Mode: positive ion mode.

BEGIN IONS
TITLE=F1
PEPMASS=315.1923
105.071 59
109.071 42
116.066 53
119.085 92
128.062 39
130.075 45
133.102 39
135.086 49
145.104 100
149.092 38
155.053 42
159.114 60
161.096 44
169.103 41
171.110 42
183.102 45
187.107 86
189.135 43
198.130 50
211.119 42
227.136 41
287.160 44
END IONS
Precursor loses C2H4 to 287.160. Ion formula probably C20H27O3+. This spectrum alone may not be enough to confirm it. Much of the strong signal is not assigned to this ion. RT 5.8 min.

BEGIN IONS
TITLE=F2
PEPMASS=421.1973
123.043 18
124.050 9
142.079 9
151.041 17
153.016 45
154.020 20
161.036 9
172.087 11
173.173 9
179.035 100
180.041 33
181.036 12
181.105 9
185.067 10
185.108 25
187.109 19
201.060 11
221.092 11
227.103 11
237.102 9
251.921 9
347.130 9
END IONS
No annotation. RT 5.8 min.

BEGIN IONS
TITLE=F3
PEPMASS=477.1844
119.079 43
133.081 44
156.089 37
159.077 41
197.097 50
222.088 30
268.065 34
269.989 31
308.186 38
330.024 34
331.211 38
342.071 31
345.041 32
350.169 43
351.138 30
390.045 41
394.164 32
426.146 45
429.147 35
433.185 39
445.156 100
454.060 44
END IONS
Precursor loses CH4O to 445.156. RT 6.0 min.

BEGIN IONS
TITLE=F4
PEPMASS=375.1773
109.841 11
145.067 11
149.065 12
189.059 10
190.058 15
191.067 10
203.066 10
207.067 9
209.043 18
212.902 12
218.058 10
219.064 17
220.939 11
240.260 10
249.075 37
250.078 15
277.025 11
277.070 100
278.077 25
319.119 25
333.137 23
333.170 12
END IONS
Precursor loses C2H2O to 333.170, C4H8 to 319.119. RT 6.3 min.

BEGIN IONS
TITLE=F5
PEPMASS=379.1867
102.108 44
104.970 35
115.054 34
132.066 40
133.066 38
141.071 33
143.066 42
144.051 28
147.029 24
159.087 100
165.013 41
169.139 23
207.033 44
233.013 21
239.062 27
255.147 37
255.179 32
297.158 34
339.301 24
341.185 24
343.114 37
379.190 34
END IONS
Composition C22H28NaO4+; not identified further. This ion alone may not settle the call. Much of the strong signal is not assigned to this ion. RT 6.5 min.

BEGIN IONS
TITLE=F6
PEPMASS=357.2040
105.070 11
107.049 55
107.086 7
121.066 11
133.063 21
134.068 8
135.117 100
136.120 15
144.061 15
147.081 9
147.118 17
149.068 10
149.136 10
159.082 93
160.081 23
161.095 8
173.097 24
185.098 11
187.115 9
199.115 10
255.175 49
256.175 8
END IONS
[M+H]+ of C22H28O4; a weak lead is Estradiol diacetate, CC(=O)Oc1ccc2c(c1)CCC1C2CCC2(C)C(OC(C)=O)CCC12 or something close to it. Confidence 0.51. RT 6.5 min.
Candidates for C22H28O4 [M+H]+, with the chance of each: Estradiol diacetate, CC(=O)Oc1ccc2c(c1)CCC1C2CCC2(C)C(OC(C)=O)CCC12 45%; CC12CCC3c4ccc(O)cc4CCC3C1CC(OC(=O)C1CC1)C2O 6%; none of these 49%

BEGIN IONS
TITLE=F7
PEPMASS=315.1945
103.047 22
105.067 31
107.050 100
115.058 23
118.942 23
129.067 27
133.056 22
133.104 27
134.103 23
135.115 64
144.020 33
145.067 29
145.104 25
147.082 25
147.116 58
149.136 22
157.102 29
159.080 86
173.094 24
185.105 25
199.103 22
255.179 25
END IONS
Assigned ions: 159.080 C11H11O+, 157.102 C12H13+, 147.116 C11H15+, 147.082 C10H11O+, 135.115 C10H15+, 107.050 C7H7O+. Likely formula C20H26O3 ([M+H]+, ion C20H27O3+). Much of the strong signal is not assigned to this ion. RT 6.5 min.

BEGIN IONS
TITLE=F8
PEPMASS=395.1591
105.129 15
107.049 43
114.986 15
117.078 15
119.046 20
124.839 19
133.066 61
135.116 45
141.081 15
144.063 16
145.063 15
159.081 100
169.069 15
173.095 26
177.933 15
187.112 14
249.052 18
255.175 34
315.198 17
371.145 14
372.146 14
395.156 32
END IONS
Ion formula probably C22H28KO4+. This ion alone may not settle the call. RT 6.5 min.

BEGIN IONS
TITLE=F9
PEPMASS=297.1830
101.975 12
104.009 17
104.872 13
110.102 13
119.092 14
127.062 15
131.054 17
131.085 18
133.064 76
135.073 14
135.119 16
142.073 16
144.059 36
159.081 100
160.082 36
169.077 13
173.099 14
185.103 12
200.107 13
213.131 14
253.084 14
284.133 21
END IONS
Ion formula probably C20H25O2+. A better scan would help confirm this. Much of the strong signal is not assigned to this ion. RT 6.5 min.

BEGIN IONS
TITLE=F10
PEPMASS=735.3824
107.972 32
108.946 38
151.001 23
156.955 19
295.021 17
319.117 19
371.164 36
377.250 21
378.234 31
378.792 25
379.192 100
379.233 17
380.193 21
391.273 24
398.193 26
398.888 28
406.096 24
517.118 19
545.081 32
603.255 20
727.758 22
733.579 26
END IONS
Composition C44H56NaO8+; not identified further. This ion alone may not settle the call. RT 6.5 min.

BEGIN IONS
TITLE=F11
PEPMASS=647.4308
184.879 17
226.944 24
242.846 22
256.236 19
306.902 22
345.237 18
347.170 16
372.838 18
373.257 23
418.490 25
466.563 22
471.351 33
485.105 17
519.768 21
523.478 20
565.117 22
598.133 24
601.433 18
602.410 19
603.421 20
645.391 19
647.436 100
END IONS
Precursor loses CH3NO to 602.410, CH2O2 to 601.433. RT 7.1 min.

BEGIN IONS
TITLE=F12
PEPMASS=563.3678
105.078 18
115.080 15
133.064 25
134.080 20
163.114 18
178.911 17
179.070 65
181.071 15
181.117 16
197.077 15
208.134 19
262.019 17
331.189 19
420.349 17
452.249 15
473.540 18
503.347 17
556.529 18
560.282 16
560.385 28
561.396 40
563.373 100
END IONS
Precursor loses C2H4O2 to 503.347. Fragments with one fitting formula: 134.080 C5H12NO3+. RT 7.9 min.

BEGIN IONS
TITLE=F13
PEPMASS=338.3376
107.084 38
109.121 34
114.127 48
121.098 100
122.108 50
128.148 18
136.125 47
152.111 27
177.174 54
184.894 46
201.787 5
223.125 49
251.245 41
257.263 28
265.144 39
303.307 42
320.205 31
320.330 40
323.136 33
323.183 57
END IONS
Precursor loses H2O to 320.330. Fragments with one fitting formula: 114.127 C7H16N+. RT 8.9 min.

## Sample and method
MS platform: maXis
Method: Bruker maXis qTOF, positive ESI, C18 reversed phase LC-MS/MS
Run type: standard
Material: natural product library compound MLS001157935
Data set: NIH Natural Products Library
Repository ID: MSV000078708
